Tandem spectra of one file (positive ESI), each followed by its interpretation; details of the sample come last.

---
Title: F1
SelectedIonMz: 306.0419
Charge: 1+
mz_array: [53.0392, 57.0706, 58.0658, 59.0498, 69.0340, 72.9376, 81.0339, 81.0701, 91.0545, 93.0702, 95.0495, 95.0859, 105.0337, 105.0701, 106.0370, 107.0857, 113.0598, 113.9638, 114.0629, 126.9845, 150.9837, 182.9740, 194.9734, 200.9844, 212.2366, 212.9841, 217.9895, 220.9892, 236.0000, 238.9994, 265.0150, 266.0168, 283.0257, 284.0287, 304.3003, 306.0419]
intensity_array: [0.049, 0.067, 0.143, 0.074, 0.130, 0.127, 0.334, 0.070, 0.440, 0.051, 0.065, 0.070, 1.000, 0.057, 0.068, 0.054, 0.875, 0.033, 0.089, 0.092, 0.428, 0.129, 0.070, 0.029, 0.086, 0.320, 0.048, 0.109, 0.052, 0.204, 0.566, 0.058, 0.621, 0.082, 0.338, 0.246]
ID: Reads as iron adduct ion (FeC13H16NO4+). RT 176 s.

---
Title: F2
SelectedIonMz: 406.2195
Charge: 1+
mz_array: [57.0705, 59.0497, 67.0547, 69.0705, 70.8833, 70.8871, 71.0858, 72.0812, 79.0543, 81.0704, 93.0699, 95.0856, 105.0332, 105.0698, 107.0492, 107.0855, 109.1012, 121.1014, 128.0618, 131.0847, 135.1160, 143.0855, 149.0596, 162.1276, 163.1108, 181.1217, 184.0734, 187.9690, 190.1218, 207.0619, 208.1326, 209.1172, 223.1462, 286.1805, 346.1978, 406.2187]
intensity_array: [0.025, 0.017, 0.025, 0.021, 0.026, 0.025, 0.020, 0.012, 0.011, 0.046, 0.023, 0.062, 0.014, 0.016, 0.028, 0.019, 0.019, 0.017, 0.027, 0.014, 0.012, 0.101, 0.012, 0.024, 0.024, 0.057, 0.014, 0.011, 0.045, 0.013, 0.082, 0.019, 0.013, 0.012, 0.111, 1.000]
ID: Neutral losses: C2H4O2 to 346.1978. Small ions: 162.1276 C11H16N+, 143.0855 C11H11+, 135.1160 C10H15+, 121.1014 C9H13+, 109.1012 C8H13+, 107.0855 C8H11+, 107.0492 C7H7O+, 105.0698 C8H9+, 95.0856 C7H11+, 93.0699 C7H9+, 81.0704 C6H9+, 79.0543 C6H7+, 72.0812 C4H10N+, 71.0858 C5H11+, 69.0705 C5H9+, 67.0547 C5H7+, 59.0497 C3H7O+, 57.0705 C4H9+. RT 178 s.

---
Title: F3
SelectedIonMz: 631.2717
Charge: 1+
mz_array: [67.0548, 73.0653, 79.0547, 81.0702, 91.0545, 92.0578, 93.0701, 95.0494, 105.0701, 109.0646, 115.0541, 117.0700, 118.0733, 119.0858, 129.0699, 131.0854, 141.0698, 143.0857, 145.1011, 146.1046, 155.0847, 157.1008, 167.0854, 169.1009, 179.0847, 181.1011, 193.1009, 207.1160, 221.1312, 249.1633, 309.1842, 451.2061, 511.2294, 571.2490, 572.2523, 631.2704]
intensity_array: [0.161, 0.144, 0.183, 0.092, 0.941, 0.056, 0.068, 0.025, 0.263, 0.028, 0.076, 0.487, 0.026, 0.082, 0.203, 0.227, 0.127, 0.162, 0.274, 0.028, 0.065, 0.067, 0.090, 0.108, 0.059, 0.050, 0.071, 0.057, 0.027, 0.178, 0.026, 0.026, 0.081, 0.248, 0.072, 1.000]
ann: ["C5H7+", "C4H9O+", "C6H7+", "C6H9+", "C7H7+", null, "C7H9+", null, "C8H9+", null, "C9H7+", "C9H9+", null, "C9H11+", "C10H9+", "C10H11+", "C11H9+", "C11H11+", "C11H13+", null, "C12H11+", "C12H13+", "C13H11+", "C13H13+", "C14H11+", "C14H13+", "C15H13+", "C16H15+", null, "C19H21+", null, null, "C27H36NaO8+", "C29H40NaO10+", null, "C31H44NaO12+ precursor"]
ID: Likely formula C31H44O12 ([M+Na]+, ion C31H44NaO12+). RT 179 s.

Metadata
Mass spectrometer: Q Exactive Plus
This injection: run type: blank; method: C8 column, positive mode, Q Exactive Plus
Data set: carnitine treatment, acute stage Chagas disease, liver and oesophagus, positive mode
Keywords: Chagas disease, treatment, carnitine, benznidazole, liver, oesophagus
